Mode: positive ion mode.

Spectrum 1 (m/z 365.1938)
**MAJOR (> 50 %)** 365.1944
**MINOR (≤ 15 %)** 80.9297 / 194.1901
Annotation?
Tentative composition C18H30NaO6+. A better scan would help confirm this. Observed at 4.2 min.

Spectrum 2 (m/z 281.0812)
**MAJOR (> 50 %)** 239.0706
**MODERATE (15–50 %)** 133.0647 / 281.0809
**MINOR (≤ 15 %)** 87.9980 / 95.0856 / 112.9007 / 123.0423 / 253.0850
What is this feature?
Tentative composition C17H13O4+. Estimated probability 0.74. Observed at 4.2 min.
Peaks:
m/z 281.0809 C17H13O4+ precursor
m/z 239.0706 C15H11O3+
m/z 133.0647 C9H9O+

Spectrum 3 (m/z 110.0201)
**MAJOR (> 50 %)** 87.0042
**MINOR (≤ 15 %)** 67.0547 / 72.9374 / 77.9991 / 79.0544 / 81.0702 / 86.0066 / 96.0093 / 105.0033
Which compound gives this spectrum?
Not annotated. Observed at 4.3 min.

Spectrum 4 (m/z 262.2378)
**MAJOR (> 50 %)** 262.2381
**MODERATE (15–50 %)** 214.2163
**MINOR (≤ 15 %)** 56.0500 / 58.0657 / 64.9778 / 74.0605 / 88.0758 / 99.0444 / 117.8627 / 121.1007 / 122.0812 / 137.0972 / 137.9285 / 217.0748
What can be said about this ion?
Tentatively N,N-bis(2-hydroxyethyl)decan-1-amine oxide, CCCCCCCCCC[N+]([O-])(CCO)CCO or a related isomer (C14H31NO3, [M+H]+). Estimated probability 0.61. Observed at 4.4 min.
Ranked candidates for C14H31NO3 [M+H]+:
N,N-bis(2-hydroxyethyl)decan-1-amine oxide, CCCCCCCCCC[N+]([O-])(CCO)CCO 61%
other 39%
Peaks:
m/z 262.2381 C14H32NO3+ precursor
m/z 214.2163 C13H28NO+
m/z 137.0972 C9H13O+
m/z 122.0812 C4H12NO3+
m/z 121.1007 C9H13+
m/z 99.0444 C5H7O2+
m/z 88.0758 C4H10NO+
m/z 74.0605 C3H8NO+
m/z 58.0657 C3H8N+
m/z 56.0500 C3H6N+

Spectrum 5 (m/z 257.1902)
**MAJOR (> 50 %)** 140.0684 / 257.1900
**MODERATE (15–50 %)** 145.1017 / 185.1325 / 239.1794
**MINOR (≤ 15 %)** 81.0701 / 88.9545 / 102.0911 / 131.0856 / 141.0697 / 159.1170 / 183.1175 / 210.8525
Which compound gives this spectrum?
Tentative composition C18H25O+. Observed at 4.2 min.

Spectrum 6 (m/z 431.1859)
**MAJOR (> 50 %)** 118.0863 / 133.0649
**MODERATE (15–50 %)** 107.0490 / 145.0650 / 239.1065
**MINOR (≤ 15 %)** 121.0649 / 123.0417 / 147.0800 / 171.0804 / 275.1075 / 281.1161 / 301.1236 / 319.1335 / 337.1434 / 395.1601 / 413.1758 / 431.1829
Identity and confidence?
Ion formula C27H27O5+; adduct and structure open. A better scan would help confirm this. Estimated probability 0.91. Observed at 4.1 min.
Peaks:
m/z 431.1829 C27H27O5+ precursor
m/z 413.1758 C27H25O4+
m/z 337.1434 C21H21O4+
m/z 319.1335 C21H19O3+
m/z 301.1236 C21H17O2+
m/z 275.1075 C19H15O2+
m/z 239.1065 C16H15O2+
m/z 171.0804 C12H11O+
m/z 147.0800 C10H11O+
m/z 145.0650 C10H9O+
m/z 133.0649 C9H9O+
m/z 121.0649 C8H9O+
m/z 107.0490 C7H7O+

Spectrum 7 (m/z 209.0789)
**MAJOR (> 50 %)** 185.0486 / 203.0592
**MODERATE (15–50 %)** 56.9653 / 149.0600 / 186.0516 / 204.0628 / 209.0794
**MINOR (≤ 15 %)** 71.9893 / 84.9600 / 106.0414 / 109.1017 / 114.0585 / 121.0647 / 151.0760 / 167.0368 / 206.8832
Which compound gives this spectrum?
Low-mass fragments fit 121.0647 C8H9O+, 109.1017 C8H13+. Observed at 4.5 min.

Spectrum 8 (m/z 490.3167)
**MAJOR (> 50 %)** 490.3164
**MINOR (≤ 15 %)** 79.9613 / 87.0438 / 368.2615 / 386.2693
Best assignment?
Tentative composition C28H44NO6+. A better scan would help confirm this. Estimated probability 0.86. Observed at 4.5 min.
Peaks:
m/z 490.3164 C28H44NO6+ precursor
m/z 386.2693 C24H36NO3+
m/z 87.0438 C4H7O2+

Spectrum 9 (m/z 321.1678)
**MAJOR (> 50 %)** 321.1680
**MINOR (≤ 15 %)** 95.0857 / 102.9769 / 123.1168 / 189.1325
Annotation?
Tentative composition C16H26NaO5+. A better scan would help confirm this. Estimated probability 0.69. Observed at 4.4 min.
Ranked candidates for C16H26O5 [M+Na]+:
Artemether, COC1OC2OC3(C)CCC4C(C)CCC(C1C)C24OO3 30%
other 70%
Peaks:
m/z 321.1680 C16H26NaO5+ precursor
m/z 123.1168 C9H15+
m/z 95.0857 C7H11+

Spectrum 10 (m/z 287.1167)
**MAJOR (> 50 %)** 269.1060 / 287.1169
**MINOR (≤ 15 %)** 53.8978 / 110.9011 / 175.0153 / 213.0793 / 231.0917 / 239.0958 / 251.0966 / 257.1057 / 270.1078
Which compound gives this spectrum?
Reads as metal adduct ion. Estimated probability 0.66. Observed at 4.5 min.

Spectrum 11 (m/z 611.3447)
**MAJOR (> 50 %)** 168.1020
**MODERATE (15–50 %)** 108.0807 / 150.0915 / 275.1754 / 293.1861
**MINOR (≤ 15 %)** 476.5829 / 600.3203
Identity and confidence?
C33H47N4O7+; most likely C33H46N4O7 as [M+H]+. No structure assigned. Likely class: Tetrapyrroles and derivatives. A better scan would help confirm this. Estimated probability 0.79. Observed at 4.5 min.
Peaks:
m/z 293.1861 C16H25N2O3+
m/z 275.1754 C16H23N2O2+
m/z 168.1020 C9H14NO2+
m/z 150.0915 C9H12NO+
m/z 108.0807 C7H10N+

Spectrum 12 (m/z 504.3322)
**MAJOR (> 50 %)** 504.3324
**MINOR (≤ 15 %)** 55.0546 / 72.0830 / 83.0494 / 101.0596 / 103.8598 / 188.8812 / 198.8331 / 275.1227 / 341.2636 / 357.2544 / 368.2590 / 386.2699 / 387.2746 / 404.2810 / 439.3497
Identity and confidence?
C29H46NO6+; most likely C29H45NO6 as [M+H]+. No structure assigned. Estimated probability 0.75. Observed at 4.5 min.
Peaks:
m/z 504.3324 C29H46NO6+ precursor
m/z 404.2810 C24H38NO4+
m/z 386.2699 C24H36NO3+
m/z 368.2590 C24H34NO2+
m/z 101.0596 C5H9O2+
m/z 83.0494 C5H7O+
m/z 55.0546 C4H7+

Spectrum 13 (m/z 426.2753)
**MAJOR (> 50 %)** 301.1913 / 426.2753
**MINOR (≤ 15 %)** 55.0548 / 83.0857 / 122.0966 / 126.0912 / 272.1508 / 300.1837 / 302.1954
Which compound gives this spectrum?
Tentative composition C25H36N3O3+. Estimated probability 0.69. Observed at 4.1 min.
Peaks:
m/z 426.2753 C25H36N3O3+ precursor
m/z 301.1913 C18H25N2O2+
m/z 126.0912 C7H12NO+
m/z 122.0966 C8H12N+
m/z 83.0857 C6H11+
m/z 55.0548 C4H7+

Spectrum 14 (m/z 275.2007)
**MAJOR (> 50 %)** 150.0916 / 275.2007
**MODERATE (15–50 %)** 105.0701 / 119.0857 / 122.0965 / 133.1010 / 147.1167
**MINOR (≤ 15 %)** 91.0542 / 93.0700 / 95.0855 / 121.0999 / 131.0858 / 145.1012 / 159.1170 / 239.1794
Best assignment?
Ion formula C18H27O2+; adduct and structure open. Observed at 4.4 min.

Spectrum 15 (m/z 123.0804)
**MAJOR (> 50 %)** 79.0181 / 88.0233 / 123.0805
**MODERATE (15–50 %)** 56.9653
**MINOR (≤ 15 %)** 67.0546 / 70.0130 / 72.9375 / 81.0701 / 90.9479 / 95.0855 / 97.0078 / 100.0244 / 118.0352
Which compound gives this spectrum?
C8H11O+; most likely C8H10O as [M+H]+. No structure assigned. Observed at 4.2 min.

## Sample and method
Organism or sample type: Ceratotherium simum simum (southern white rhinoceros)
Instrument: Q Exactive
Study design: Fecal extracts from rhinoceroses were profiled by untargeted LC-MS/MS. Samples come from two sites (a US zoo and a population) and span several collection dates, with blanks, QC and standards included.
Sample metadata: method: C18 reverse phase, positive ESI, Q Exactive; setting: zoo; material: feces; health: healthy; latitude and longitude as deposited: 32.88 N, 117.23 W; sex: female; extract: methanol-water (1:1)
Dataset: SD Zoo - Rhino fecal samples 2019
